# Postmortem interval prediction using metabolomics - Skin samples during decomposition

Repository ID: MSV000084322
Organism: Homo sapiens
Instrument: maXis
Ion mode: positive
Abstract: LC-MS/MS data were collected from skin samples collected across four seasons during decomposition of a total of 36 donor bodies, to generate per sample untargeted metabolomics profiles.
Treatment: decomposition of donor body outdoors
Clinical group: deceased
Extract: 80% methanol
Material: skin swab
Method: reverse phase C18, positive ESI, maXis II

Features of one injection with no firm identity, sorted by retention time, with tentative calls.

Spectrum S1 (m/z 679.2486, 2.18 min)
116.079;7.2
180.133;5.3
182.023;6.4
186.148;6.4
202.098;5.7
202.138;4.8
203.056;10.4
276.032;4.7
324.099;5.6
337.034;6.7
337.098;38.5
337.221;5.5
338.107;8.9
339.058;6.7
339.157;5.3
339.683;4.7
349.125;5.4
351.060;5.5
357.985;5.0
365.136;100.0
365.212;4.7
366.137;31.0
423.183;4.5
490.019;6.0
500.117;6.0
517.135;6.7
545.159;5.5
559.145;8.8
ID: Best ion formula, uncertain: C35H35N8O5S+. A better scan would help confirm this. (p = 0.71).
Structure candidates for C35H34N8O5S [M+H]+, most likely first: 0.24 [C-]#[N+]C(=Cc1cc2c(s1)-c1ccc(N(C)CCOC(=O)NCc3ccc(COc4nc(N)nc5nc[nH]c45)cc3)cc1C2(C)C)C(=O)OC | 0.07 COC(=O)C(C#N)=Cc1cc2c(s1)-c1ccc(N(C)CCOC(=O)NCc3ccc(COc4nc(N)nc5nc[nH]c45)cc3)cc1C2(C)C | 0.69 something else
Peak assignments: 202.138 C9H20N3S+ | 202.098 C11H12N3O+

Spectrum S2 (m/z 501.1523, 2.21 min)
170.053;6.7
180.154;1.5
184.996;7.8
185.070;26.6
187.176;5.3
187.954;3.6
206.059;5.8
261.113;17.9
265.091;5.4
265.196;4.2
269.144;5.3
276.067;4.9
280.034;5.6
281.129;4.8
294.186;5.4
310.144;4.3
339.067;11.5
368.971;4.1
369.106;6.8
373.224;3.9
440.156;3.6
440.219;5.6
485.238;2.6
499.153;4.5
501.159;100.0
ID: Best ion formula, uncertain: C20H30NaO13+. This ion alone may not settle the call.

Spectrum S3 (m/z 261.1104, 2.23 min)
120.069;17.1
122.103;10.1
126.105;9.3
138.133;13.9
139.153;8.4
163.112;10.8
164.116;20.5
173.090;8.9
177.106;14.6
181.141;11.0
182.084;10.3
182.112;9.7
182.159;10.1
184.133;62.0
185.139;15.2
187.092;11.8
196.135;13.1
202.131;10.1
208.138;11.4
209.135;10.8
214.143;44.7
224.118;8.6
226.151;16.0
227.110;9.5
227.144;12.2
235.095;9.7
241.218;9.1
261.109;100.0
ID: Best ion formula, uncertain: C13H18NaO4+. This ion alone may not settle the call. Some main peaks are unassigned, so the spectrum may be mixed.

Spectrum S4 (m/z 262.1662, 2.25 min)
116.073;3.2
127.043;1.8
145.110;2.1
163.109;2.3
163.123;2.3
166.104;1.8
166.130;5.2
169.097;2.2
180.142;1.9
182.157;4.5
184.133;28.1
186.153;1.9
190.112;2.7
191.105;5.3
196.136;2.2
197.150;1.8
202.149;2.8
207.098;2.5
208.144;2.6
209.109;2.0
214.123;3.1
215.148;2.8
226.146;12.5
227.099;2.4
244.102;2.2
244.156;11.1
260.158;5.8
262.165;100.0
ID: C12H24NO5+; most likely C12H23NO5 as [M+H]+. No structure assigned. A better scan would help confirm this. (p = 0.83).
Peak assignments: 262.165 C12H24NO5+ precursor | 244.156 C12H22NO4+ (loss of H2O) | 226.146 C12H20NO3+ (loss of 2 H2O) | 191.105 C12H15O2+ (loss of H9NO3) | 184.133 C10H18NO2+ (loss of C2H6O3)

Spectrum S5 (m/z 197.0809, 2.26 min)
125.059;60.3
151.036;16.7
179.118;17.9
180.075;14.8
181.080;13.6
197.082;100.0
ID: C10H13O4+; most likely C10H12O4 as [M+H]+. No structure assigned.

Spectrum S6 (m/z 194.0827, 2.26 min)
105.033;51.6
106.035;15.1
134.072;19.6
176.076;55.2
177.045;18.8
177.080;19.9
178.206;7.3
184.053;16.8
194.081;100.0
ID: Composition C10H12NO3+; not identified further. A better scan would help confirm this.

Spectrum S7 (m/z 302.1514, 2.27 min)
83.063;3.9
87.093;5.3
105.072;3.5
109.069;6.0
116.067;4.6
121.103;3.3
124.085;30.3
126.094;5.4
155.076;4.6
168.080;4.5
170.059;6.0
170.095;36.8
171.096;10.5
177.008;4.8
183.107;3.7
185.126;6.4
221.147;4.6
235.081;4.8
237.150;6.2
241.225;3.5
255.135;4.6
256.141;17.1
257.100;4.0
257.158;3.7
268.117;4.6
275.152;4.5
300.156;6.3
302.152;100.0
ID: Best ion formula, uncertain: C16H20N3O3+. A better scan would help confirm this.

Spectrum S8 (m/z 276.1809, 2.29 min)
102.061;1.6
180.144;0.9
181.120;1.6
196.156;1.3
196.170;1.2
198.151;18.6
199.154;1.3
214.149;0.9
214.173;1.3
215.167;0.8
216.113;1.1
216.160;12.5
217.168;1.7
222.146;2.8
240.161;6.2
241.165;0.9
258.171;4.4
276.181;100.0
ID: C13H26NO5+; most likely C13H25NO5 as [M+H]+. No structure assigned. A better scan would help confirm this. (p = 0.87).
Peak assignments: 276.181 C13H26NO5+ precursor | 258.171 C13H24NO4+ (loss of H2O) | 240.161 C13H22NO3+ (loss of 2 H2O) | 216.160 C11H22NO3+ (loss of C2H4O2) | 215.167 C12H23O3+ (loss of CH3NO2) | 198.151 C11H20NO2+ (loss of C2H6O3) | 196.170 C12H22NO+ (loss of CH4O4)

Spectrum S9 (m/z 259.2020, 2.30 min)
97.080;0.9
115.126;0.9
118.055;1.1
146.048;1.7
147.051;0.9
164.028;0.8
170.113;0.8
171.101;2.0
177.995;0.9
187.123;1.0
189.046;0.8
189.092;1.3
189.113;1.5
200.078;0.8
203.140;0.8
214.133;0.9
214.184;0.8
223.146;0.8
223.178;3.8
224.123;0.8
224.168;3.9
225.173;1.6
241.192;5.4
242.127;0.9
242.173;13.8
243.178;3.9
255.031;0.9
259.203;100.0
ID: C13H27N2O3+; most likely C13H26N2O3 as [M+H]+. No structure assigned. A better scan would help confirm this. (p = 0.72).
Peak assignments: 259.203 C13H27N2O3+ precursor | 242.173 C13H24NO3+ (loss of NH3) | 241.192 C13H25N2O2+ (loss of H2O) | 223.178 C13H23N2O+ (loss of 2 H2O) | 203.140 C9H19N2O3+ (loss of C4H8) | 171.101 C9H15O3+ (loss of C4H12N2)

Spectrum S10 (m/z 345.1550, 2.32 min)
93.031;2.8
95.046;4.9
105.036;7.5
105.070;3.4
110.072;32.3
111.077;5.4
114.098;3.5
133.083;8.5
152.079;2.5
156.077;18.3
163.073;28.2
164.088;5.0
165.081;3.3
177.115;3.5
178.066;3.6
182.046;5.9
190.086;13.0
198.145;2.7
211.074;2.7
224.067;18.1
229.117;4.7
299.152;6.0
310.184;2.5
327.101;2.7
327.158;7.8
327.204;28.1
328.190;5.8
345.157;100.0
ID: C17H21N4O4+; most likely C17H20N4O4 as [M+H]+. No structure assigned. Likely class: Carboxylic acids and derivatives. A better scan would help confirm this. (p = 0.92).
Structure candidates for C17H20N4O4 [M+H]+, most likely first: 0.20 O=C(CC(=O)NC(Cc1cnc[nH]1)C(=O)O)NCCc1ccccc1 (in silico) | 0.80 something else
Peak assignments: 345.157 C17H21N4O4+ precursor | 299.152 C16H19N4O2+ (loss of CH2O2) | 229.117 C10H17N2O4+ (loss of C7H4N2) | 224.067 C9H10N3O4+ (loss of C8H11N) | 190.086 C11H12NO2+ (loss of C6H9N3O2) | 182.046 C8H8NO4+ (loss of C9H13N3) | 178.066 C13H8N+ (loss of C4H13N3O4) | 163.073 C5H11N2O4+ (loss of C12H10N2) | 156.077 C6H10N3O2+ (loss of C11H11NO2) | 110.072 C5H8N3+ | 105.070 C8H9+

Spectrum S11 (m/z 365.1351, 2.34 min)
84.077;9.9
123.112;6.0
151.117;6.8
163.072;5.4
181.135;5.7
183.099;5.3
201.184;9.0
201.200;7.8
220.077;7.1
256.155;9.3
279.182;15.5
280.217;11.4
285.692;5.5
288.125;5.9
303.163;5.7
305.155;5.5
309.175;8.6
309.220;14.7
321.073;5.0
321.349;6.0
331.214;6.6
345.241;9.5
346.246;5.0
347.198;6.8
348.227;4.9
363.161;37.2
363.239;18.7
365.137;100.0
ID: Best ion formula, uncertain: C20H22NaO5+. This ion alone may not settle the call.

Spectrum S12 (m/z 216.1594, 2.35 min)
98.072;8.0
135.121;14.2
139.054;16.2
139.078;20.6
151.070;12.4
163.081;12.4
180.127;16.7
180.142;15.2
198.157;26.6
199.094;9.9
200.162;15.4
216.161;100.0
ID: Best ion formula, uncertain: C11H22NO3+. A better scan would help confirm this.

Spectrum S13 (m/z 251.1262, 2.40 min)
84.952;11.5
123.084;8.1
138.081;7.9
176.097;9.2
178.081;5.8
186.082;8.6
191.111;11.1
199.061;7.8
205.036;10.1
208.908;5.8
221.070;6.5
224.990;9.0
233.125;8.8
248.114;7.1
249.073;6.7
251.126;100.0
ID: Best ion formula, uncertain: C12H20NaO4+. This ion alone may not settle the call.

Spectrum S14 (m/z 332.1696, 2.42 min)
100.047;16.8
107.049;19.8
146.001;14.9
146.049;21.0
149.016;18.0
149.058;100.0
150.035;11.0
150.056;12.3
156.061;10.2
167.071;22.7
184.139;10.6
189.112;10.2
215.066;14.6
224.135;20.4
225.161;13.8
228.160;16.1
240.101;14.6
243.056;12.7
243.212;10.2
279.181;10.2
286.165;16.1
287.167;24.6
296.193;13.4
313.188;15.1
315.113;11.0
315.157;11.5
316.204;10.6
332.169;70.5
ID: Losses from the precursor: HCl to 296.193, CH2O2 to 286.165. Formula: undetermined. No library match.

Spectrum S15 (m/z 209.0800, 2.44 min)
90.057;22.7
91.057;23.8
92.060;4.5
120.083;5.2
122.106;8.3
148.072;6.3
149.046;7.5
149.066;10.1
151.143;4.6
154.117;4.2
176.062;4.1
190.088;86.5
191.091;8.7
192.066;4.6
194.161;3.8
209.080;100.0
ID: Best ion formula, uncertain: C11H13O4+. A better scan would help confirm this.

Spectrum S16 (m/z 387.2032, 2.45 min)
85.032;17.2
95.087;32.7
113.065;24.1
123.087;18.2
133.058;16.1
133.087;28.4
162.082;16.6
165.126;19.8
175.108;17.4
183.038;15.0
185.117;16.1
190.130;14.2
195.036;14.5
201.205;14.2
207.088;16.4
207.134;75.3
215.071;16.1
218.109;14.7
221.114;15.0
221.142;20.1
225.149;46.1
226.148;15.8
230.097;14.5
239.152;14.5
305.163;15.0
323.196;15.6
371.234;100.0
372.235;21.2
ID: Best ion formula, uncertain: C19H31O8+. A better scan would help confirm this. Some main peaks are unassigned, so the spectrum may be mixed.

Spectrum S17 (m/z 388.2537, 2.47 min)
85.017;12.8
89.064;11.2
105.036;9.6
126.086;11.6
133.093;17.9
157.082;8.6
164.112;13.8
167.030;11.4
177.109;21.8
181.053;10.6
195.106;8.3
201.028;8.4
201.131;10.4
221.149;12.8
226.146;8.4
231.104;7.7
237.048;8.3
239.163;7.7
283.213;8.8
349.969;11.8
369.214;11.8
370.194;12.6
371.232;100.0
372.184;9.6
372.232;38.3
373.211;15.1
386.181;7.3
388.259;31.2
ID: Composition C16H38NO9+; not identified further. A better scan would help confirm this.

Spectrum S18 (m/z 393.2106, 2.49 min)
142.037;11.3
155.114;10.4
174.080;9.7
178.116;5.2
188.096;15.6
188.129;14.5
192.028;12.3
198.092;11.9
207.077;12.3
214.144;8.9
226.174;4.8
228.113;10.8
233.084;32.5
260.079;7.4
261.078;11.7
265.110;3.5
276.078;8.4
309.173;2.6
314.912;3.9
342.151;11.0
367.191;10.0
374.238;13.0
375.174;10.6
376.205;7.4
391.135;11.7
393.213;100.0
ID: Best ion formula, uncertain: C16H34NaO9+. This ion alone may not settle the call.

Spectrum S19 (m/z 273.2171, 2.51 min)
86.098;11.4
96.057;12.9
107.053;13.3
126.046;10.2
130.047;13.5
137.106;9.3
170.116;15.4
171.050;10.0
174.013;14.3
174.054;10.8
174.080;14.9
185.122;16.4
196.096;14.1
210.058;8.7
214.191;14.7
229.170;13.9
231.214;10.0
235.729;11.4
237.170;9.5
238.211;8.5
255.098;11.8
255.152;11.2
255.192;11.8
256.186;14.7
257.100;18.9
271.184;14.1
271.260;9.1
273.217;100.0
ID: Fragments with one fitting formula: 86.098 C5H12N+. Often a marker: 86.098 (leucine or isoleucine immonium); isomers are possible. Formula: undetermined. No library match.
